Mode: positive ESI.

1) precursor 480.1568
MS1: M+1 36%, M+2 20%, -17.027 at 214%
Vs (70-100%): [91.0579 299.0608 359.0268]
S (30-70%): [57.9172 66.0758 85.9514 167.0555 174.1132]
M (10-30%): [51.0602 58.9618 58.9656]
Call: Likely siloxane background ion. (p = 0.95). Eluted at 63 s.

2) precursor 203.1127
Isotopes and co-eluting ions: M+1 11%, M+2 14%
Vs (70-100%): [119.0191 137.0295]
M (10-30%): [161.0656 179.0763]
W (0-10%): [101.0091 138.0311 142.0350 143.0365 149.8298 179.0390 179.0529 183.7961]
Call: Reads as magnesium adduct ion (MgC8H19O4+). (p = 0.80). Eluted at 63 s.

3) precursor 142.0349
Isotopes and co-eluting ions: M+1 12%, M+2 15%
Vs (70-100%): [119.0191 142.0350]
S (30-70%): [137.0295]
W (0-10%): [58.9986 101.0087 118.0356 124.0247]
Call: Reads as magnesium adduct ion (MgC4H8NO3+). (p = 0.95). Eluted at 65 s.

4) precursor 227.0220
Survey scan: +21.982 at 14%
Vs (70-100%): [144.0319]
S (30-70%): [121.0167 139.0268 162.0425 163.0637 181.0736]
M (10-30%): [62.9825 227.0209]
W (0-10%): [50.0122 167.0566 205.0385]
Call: Likely siloxane background ion. A better scan would help confirm this. (p = 0.93). Eluted at 67 s.

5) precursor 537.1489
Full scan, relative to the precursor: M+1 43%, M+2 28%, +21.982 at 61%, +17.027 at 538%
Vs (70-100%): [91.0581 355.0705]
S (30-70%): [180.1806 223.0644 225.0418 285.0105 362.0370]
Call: Likely siloxane background ion. (p = 0.95). Eluted at 69 s.

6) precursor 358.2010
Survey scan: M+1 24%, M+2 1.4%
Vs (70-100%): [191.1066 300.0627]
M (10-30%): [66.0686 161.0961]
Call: [M+NH4]+ of C21H24O4; probably Bisphenol A diglycidyl ether, CC(C)(c1ccc(OCC2CO2)cc1)c1ccc(OCC2CO2)cc1 or a near isomer. (p = 0.86). Eluted at 67 s.
Fragment ions: m/z 191.1066 C12H15O2+; m/z 161.0961 C11H13O+
Possible structures for C21H24O4 [M+NH4]+ (probability): 0.49 Bisphenol A diglycidyl ether, CC(C)(c1ccc(OCC2CO2)cc1)c1ccc(OCC2CO2)cc1; 0.51 something else

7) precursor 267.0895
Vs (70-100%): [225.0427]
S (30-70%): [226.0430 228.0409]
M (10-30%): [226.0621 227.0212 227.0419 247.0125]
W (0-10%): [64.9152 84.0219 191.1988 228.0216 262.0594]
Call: Likely siloxane background ion. (p = 0.95). Eluted at 75 s.

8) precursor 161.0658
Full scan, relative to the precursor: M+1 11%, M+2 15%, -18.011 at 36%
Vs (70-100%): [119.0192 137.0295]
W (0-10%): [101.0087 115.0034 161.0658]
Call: Reads as magnesium adduct ion (MgC5H13O4+). (p = 0.81). Eluted at 66 s.

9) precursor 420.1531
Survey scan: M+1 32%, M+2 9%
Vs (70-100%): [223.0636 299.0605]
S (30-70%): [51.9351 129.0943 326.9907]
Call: Ion formula probably C21H23N3NaO5+. Some main peaks are unassigned, so the spectrum may be mixed. Eluted at 73 s.

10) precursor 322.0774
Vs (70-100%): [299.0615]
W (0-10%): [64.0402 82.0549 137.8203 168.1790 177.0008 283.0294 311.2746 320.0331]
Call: Likely siloxane background ion. (p = 0.95). Eluted at 64 s.

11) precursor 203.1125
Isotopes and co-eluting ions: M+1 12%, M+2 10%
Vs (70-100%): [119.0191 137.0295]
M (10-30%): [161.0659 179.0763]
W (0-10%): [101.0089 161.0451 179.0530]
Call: Reads as magnesium adduct ion (MgC8H19O4+). (p = 0.80). Eluted at 73 s.

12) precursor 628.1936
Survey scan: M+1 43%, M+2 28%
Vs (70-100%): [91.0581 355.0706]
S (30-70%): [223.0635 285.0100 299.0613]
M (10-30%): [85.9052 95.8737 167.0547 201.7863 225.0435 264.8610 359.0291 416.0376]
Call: Likely siloxane background ion. (p = 0.95). Eluted at 74 s.

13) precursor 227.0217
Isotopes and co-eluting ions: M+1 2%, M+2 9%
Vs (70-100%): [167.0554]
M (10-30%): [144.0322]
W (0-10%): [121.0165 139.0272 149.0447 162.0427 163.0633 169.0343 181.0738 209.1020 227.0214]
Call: Likely siloxane background ion. (p = 0.95). Eluted at 76 s.

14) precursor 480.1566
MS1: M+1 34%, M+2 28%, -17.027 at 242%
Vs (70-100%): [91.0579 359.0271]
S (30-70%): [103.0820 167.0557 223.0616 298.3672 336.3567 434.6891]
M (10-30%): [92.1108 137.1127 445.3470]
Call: Likely siloxane background ion. (p = 0.95). Eluted at 75 s.

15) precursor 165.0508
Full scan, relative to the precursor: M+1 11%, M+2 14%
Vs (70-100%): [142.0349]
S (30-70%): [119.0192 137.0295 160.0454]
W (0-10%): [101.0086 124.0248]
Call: Reads as magnesium adduct ion (MgC6H9N2O2+). (p = 0.76). Eluted at 66 s.

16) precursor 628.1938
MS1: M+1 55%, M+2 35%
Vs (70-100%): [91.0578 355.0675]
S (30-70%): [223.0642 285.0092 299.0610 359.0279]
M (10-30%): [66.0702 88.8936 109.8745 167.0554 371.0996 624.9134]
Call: Likely siloxane background ion. (p = 0.95). Eluted at 64 s.

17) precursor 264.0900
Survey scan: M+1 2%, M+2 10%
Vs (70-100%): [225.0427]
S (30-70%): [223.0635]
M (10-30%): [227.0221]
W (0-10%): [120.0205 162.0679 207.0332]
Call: Likely siloxane background ion. (p = 0.95). Eluted at 63 s.

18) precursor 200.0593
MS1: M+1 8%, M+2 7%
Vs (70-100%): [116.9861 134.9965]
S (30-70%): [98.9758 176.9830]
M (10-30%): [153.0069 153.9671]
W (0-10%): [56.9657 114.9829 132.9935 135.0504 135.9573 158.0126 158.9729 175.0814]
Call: Reads as calcium adduct ion (CaC8H13N2Na+). (p = 0.68). Eluted at 68 s.

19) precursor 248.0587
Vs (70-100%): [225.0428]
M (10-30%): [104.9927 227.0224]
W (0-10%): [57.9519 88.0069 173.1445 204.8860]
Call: Likely siloxane background ion. (p = 0.95). Eluted at 68 s.

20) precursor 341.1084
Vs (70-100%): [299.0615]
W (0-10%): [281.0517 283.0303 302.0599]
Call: Likely siloxane background ion. (p = 0.95). Eluted at 68 s.

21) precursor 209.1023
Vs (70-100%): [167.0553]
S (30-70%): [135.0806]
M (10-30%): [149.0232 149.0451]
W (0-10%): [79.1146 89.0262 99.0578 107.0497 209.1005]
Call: Ion formula probably C8H17O6+. (p = 0.56) The spectrum may be mixed. Eluted at 64 s.
Fragment ions: m/z 209.1005 C8H17O6+ precursor; m/z 167.0553 C5H11O6+ (loss of C3H6); m/z 149.0451 C5H9O5+ (loss of C3H8O); m/z 107.0497 C7H7O+
Possible structures for C8H16O6 [M+H]+ (probability): 0.19 propan-2-yl (2S,3R,4R)-2,3,4,5-tetrahydroxypentanoate, CC(C)OC(=O)C(O)C(O)C(O)CO; 0.81 something else

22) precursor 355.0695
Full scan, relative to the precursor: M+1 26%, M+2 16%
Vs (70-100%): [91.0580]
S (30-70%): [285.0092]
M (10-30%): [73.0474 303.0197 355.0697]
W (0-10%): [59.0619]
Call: Likely siloxane background ion. (p = 0.95). Eluted at 62 s.

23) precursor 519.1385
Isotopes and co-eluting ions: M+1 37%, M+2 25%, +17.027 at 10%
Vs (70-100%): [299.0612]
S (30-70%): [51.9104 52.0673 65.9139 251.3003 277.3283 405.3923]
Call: Likely siloxane background ion. A better scan would help confirm this. (p = 0.93). Eluted at 62 s.

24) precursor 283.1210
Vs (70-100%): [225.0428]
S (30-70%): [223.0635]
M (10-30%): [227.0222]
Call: Likely siloxane background ion. (p = 0.95). Eluted at 62 s.

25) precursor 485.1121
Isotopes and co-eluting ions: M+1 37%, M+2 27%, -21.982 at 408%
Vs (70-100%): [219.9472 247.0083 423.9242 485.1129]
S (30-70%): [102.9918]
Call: Composition C23H21F3N2NaO3S+; not identified further. This ion alone may not settle the call. Eluted at 70 s.

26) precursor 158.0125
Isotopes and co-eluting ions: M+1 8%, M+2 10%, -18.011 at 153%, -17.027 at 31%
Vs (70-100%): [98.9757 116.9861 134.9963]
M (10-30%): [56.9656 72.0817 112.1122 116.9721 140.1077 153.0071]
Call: Likely inorganic or metal-containing ion. (p = 0.80). Eluted at 69 s.

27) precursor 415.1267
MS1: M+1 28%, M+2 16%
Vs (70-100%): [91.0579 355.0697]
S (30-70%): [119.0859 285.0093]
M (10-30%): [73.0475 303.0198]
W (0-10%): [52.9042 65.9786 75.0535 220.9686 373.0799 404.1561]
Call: Likely siloxane background ion. (p = 0.95). Eluted at 74 s.

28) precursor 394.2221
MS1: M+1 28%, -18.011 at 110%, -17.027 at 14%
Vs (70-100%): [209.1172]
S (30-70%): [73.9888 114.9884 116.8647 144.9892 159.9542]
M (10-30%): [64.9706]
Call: Ion formula probably C21H32NO6+. Some main peaks are unassigned, so the spectrum may be mixed. Eluted at 66 s.

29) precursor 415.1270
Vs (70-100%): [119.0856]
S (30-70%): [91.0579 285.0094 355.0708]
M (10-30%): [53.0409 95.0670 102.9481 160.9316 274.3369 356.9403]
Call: Likely siloxane background ion. (p = 0.95) The spectrum may be mixed. Eluted at 66 s.

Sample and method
Species: Homo sapiens
Instrument: Thermo Scientific Q Exactive Orbitrap
Sample metadata: time: run-in start (before transplantation); method: lipidomics positive mode; treatment: intracerebroventricular transplantation of allogeneic neural stem cells; clinical group: secondary progressive multiple sclerosis; material: cerebrospinal fluid; time group: START
Data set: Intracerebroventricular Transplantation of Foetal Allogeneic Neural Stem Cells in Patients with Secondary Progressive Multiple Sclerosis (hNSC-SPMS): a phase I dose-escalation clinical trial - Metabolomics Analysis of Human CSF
